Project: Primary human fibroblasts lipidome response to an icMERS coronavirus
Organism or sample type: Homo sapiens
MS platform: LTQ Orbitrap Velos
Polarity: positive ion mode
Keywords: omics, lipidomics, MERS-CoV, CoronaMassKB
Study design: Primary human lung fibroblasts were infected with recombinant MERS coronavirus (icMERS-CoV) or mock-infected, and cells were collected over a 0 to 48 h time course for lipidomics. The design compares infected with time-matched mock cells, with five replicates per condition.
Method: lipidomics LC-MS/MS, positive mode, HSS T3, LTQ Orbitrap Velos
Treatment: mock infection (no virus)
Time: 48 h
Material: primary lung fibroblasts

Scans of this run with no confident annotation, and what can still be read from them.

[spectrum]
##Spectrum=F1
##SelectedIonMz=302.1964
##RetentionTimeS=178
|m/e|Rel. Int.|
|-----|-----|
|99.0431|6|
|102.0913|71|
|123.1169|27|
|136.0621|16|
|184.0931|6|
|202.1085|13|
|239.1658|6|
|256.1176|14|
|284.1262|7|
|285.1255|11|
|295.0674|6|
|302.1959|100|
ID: Ion formula probably C15H28NO5+.
Peak assignments: m/z 99.0431 C5H7O2+; m/z 102.0913 C5H12NO+; m/z 123.1169 C9H15+; m/z 302.1959 precursor
Possible structures for C15H27NO5 [M+H]+ (probability): CC1(C)CC(OC(=O)CCC(=O)O)CC(C)(C)N1CCO 27%; something else 73%

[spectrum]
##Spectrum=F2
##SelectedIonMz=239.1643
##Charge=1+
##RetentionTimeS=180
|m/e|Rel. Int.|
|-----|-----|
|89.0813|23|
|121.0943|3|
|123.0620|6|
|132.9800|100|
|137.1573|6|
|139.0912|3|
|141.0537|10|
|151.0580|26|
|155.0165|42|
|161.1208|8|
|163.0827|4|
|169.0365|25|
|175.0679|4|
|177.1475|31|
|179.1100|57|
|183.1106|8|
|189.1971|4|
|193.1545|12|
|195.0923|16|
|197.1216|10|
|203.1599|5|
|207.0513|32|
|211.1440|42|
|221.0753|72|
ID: Composition C14H23O3+; not identified further. This scan alone may not settle the call. Much of the strong signal is not assigned to this ion.

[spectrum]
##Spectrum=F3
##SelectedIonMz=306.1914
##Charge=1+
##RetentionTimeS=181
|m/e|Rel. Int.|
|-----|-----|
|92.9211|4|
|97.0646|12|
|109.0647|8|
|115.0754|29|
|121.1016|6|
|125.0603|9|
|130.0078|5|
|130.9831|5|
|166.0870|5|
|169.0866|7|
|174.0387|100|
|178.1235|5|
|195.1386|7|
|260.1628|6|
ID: Fragments with one fitting formula: 115.0754 C6H11O2+.

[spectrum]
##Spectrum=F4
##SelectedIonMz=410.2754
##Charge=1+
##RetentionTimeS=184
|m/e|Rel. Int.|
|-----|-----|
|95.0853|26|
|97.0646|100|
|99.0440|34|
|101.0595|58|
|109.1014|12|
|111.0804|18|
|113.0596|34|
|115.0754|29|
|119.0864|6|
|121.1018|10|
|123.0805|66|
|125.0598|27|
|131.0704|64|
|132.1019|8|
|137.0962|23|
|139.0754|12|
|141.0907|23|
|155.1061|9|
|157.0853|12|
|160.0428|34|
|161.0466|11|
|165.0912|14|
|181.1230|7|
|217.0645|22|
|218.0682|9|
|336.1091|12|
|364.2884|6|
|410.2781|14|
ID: C19H40NO8+; most likely C19H36O8 as [M+NH4]+. No structure assigned.
Peak assignments: m/z 95.0853 C7H11+; m/z 97.0646 C6H9O+; m/z 99.0440 C5H7O2+; m/z 101.0595 C5H9O2+; m/z 109.1014 C8H13+; m/z 111.0804 C7H11O+; m/z 113.0596 C6H9O2+; m/z 115.0754 C6H11O2+; m/z 119.0864 C9H11+; m/z 121.1018 C9H13+; m/z 123.0805 C8H11O+; m/z 125.0598 C7H9O2+; m/z 131.0704 C6H11O3+; m/z 137.0962 C9H13O+; m/z 139.0754 C8H11O2+; m/z 141.0907 C8H13O2+; m/z 155.1061 C9H15O2+; m/z 157.0853 C8H13O3+; m/z 165.0912 C10H13O2+; m/z 181.1230 C11H17O2+; m/z 410.2781 precursor

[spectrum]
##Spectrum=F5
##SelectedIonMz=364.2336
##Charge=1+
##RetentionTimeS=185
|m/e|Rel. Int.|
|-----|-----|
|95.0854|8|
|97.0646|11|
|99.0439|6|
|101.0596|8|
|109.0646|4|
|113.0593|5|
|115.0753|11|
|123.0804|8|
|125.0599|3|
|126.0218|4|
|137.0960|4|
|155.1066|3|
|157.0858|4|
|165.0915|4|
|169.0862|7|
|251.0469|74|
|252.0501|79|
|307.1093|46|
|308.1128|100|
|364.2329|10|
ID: Ion formula probably C17H34NO7+. Much of the strong signal is not assigned to this ion.

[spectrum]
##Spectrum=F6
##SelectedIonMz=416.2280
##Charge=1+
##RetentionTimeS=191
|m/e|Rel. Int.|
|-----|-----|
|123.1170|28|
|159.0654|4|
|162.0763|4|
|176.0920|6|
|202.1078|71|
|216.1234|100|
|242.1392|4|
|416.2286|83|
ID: Ion formula probably C20H34NO8+.
Peak assignments: m/z 123.1170 C9H15+; m/z 159.0654 C7H11O4+; m/z 176.0920 C7H14NO4+; m/z 202.1078 C9H16NO4+; m/z 216.1234 C10H18NO4+; m/z 242.1392 C12H20NO4+; m/z 416.2286 precursor

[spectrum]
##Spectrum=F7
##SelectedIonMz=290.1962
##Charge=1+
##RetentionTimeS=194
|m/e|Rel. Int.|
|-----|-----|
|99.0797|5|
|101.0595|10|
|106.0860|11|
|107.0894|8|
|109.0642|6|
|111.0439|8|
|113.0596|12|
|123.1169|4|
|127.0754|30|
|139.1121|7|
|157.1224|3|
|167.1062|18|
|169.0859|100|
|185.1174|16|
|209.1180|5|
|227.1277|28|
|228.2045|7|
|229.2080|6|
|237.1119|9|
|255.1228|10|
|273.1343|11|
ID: C14H28NO5+; most likely C14H24O5 as [M+NH4]+. No structure assigned.

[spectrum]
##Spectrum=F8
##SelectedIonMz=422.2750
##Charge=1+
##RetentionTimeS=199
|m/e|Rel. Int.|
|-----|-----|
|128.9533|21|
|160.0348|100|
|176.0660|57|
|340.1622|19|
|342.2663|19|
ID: Composition C20H40NO8+; not identified further. This scan alone may not settle the call.

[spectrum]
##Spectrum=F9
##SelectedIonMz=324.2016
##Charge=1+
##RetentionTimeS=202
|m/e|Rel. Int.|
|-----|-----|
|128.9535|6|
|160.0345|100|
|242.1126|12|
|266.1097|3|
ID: Ion formula probably C14H30NO7+. Another ion of the same compound would help confirm this.

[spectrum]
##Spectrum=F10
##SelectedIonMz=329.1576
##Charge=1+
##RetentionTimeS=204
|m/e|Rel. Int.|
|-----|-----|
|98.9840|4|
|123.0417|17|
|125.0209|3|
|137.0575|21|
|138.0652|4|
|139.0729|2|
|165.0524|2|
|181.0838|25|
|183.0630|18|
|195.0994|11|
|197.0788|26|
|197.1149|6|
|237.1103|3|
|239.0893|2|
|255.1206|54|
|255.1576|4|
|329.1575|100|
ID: Ion formula probably C14H26NaO7+. This scan alone may not settle the call.
Peak assignments: m/z 123.0417 C5H8NaO2+; m/z 125.0209 C4H6NaO3+; m/z 137.0575 C6H10NaO2+; m/z 181.0838 C8H14NaO3+; m/z 183.0630 C7H12NaO4+; m/z 195.0994 C9H16NaO3+; m/z 197.0788 C8H14NaO4+; m/z 197.1149 C9H18NaO3+; m/z 237.1103 C11H18NaO4+; m/z 239.0893 C10H16NaO5+; m/z 255.1206 C11H20NaO5+; m/z 255.1576 C12H24NaO4+; m/z 329.1575 precursor

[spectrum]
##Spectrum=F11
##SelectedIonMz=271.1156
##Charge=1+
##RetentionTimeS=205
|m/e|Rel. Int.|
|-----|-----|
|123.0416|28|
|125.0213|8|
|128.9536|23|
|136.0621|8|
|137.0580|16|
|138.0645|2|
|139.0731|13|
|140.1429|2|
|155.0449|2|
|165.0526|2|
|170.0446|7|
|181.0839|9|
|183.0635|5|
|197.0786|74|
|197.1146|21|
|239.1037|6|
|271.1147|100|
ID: Precursor loses C2H2O3 to 197.1146, C5H8O4 to 139.0731.

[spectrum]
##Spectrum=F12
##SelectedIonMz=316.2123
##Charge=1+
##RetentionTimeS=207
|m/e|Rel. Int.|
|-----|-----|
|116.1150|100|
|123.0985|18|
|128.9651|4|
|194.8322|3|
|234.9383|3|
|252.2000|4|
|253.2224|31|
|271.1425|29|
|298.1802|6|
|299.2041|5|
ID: Composition C16H30NO5+; not identified further. This scan alone may not settle the call. Much of the strong signal is not assigned to this ion.

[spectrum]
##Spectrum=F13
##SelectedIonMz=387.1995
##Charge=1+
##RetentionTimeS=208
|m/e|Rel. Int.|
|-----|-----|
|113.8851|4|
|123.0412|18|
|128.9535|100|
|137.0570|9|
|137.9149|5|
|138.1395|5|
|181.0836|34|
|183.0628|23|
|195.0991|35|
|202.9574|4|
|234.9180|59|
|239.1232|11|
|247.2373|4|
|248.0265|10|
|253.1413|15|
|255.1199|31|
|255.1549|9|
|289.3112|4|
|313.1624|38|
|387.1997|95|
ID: C17H32NaO8+; most likely C17H32O8 as [M+Na]+. No structure assigned. This scan alone may not settle the call.
Peak assignments: m/z 123.0412 C5H8NaO2+; m/z 137.0570 C6H10NaO2+; m/z 181.0836 C8H14NaO3+; m/z 183.0628 C7H12NaO4+; m/z 195.0991 C9H16NaO3+; m/z 253.1413 C12H22NaO4+; m/z 255.1199 C11H20NaO5+; m/z 313.1624 C14H26NaO6+; m/z 387.1997 precursor

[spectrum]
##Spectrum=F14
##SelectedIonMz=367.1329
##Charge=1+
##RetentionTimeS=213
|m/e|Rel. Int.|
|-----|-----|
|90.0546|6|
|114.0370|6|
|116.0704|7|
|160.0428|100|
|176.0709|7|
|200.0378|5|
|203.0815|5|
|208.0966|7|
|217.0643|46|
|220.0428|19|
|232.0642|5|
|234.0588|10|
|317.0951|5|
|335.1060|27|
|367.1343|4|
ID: Likely COC(=O)C(NC(=O)Cc1ccccc1)C1NC(C(=O)O)C(C)(C)S1 (C17H22N2O5S, [M+H]+). Likely class: Carboxylic acids and derivatives.
Peak assignments: m/z 90.0546 C3H8NO2+; m/z 114.0370 C5H8NS+; m/z 116.0704 C5H10NO2+; m/z 160.0428 C6H10NO2S+; m/z 176.0709 C10H10NO2+; m/z 200.0378 C8H10NO3S+; m/z 203.0815 C11H11N2O2+; m/z 208.0966 C11H14NO3+; m/z 220.0428 C11H10NO2S+; m/z 232.0642 C9H14NO4S+; m/z 234.0588 C12H12NO2S+; m/z 317.0951 C16H17N2O3S+; m/z 335.1060 C16H19N2O4S+; m/z 367.1343 precursor
Possible structures for C17H22N2O5S [M+H]+ (probability): COC(=O)C(NC(=O)Cc1ccccc1)C1NC(C(=O)O)C(C)(C)S1 72%; something else 28%

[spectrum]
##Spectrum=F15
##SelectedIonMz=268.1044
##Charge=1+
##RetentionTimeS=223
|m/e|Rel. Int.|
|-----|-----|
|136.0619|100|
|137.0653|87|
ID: Likely Adenosine, Nc1ncnc2c1ncn2C1OC(CO)C(O)C1O (C10H13N5O4, [M+H]+).
Peak assignments: m/z 136.0619 C5H6N5+ protonated adenine
Possible structures for C10H13N5O4 [M+H]+ (probability): Adenosine, Nc1ncnc2c1ncn2C1OC(CO)C(O)C1O 79%; something else 21%

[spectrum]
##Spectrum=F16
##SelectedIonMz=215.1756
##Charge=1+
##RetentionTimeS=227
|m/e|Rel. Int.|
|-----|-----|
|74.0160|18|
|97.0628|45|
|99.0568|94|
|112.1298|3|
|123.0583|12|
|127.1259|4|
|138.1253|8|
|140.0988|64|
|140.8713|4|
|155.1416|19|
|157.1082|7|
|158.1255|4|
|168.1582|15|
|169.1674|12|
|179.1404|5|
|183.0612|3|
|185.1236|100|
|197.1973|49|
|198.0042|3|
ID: Composition C11H23N2O2+; not identified further. This scan alone may not settle the call. Much of the strong signal is not assigned to this ion.

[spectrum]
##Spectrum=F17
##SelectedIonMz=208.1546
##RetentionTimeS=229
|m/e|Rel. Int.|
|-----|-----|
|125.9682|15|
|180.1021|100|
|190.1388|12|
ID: Ion formula probably C9H22NO4+. This scan alone may not settle the call. Much of the strong signal is not assigned to this ion.

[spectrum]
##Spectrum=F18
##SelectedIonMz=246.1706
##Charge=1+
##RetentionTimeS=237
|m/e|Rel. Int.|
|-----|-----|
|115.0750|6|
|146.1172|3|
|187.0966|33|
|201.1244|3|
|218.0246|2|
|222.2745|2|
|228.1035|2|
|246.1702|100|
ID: Ion formula probably C12H24NO4+.
Peak assignments: m/z 115.0750 C6H11O2+; m/z 146.1172 C7H16NO2+; m/z 187.0966 C9H15O4+; m/z 246.1702 precursor

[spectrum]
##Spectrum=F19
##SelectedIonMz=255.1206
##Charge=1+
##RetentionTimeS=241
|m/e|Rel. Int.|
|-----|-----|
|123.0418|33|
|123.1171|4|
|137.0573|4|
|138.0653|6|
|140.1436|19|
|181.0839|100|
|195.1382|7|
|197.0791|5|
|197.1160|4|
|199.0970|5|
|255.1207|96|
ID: Ion formula probably C11H20NaO5+.
Peak assignments: m/z 123.0418 C5H8NaO2+; m/z 137.0573 C6H10NaO2+; m/z 181.0839 C8H14NaO3+; m/z 197.0791 C8H14NaO4+; m/z 199.0970 C10H15O4+; m/z 255.1207 precursor
